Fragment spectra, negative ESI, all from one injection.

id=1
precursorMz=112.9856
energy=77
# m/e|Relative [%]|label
41.003|2|
68.996|100|CF3- (CO2 lost)
112.985|13|C2F3O2- (precursor)
-> Likely Trifluoroacetic acid, O=C(O)C(F)(F)F (C2HF3O2, [M-H]-). Eluted at 620 s.
Chance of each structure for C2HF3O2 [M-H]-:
- 0.82 Trifluoroacetic acid, O=C(O)C(F)(F)F
- 0.18 other

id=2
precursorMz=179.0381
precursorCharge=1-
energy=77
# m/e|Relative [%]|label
59.014|100|C2H3O2- (C4H8O2S lost)
76.970|17|CHO2S- (C5H10O2 lost)
87.009|35|C3H3O3- (C3H8OS lost)
-> Tentative composition C6H11O4S-. Eluted at 620 s.

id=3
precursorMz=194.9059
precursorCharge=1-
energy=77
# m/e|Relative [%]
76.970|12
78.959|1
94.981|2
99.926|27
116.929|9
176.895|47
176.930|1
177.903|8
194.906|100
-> Reads as inorganic or metal-containing ion. Eluted at 621 s.

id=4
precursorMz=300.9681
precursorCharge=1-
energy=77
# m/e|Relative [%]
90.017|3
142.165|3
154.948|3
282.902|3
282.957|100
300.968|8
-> Reads as inorganic or metal-containing ion. Eluted at 621 s.

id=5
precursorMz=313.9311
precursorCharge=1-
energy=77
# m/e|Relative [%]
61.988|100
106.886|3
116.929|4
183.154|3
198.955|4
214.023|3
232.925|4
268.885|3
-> Reads as inorganic or metal-containing ion. This scan alone may not settle the call. Eluted at 621 s.

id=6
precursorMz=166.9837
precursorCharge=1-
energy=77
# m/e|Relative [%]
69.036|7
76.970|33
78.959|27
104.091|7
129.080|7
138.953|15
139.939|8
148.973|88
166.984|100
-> Reads as inorganic or metal-containing ion. Eluted at 621 s.

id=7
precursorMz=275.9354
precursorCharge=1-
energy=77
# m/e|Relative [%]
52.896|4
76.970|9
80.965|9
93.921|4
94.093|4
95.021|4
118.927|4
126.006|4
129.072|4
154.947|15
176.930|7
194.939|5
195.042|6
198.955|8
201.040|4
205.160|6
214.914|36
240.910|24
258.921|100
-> Reads as inorganic or metal-containing ion. Eluted at 622 s.

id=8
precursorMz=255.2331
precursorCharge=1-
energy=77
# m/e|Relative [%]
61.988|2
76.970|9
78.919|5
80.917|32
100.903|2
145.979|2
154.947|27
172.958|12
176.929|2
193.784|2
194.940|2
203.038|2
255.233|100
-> Ion formula C16H31O2-; adduct and structure open. Eluted at 622 s.

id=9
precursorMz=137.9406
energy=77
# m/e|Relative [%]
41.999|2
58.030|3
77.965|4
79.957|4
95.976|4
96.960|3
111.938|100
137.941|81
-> Reads as inorganic or metal-containing ion. Eluted at 622 s.

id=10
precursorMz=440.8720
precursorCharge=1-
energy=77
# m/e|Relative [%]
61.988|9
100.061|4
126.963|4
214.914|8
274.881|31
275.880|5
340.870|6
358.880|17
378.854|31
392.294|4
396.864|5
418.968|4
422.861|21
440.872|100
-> Reads as inorganic or metal-containing ion. Eluted at 622 s.

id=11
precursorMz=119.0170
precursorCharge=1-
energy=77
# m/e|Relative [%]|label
44.998|1|
59.014|1|
59.967|5|
60.975|11|CHOS- (C3H6O lost)
61.988|4|
75.962|5|
76.970|51|CHO2S- (C3H6 lost)
79.957|2|
94.981|9|
101.006|6|C4H5OS- (H2O lost)
102.923|2|
117.001|2|
119.017|100|C4H7O2S- (precursor)
-> Tentative composition C4H7O2S-. Likely class: Sulfonyls. Eluted at 623 s.

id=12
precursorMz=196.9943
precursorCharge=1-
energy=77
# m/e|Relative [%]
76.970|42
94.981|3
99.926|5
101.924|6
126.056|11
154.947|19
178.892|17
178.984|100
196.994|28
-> Reads as inorganic or metal-containing ion. Eluted at 623 s.

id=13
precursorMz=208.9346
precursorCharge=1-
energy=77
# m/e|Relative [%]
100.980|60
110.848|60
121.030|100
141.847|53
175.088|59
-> Reads as inorganic or metal-containing ion. This scan alone may not settle the call. Eluted at 623 s.

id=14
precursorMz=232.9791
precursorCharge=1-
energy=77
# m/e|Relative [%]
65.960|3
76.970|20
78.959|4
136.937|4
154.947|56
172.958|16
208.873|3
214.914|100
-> Reads as inorganic or metal-containing ion. Eluted at 623 s.

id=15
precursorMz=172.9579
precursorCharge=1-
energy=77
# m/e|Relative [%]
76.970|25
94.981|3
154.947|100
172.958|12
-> Reads as inorganic or metal-containing ion. Eluted at 623 s.

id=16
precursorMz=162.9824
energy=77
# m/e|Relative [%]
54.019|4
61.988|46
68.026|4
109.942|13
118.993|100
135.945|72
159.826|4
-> Tentative composition C3F5O2-. Some main peaks are unassigned, so the spectrum may be mixed. The spectrum may be mixed. Eluted at 624 s.

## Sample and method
Source: Mus musculus
Instrument: Thermo orbitrap exploris 240
This injection: treatment: unlabeled BCAA; material: differentiated brown adipocytes; genotype: control (empty vector); chromatography: HILIC; ACQUITY UPLC BEH Amide (100 × 2.1mm, 1.7um)
Dataset: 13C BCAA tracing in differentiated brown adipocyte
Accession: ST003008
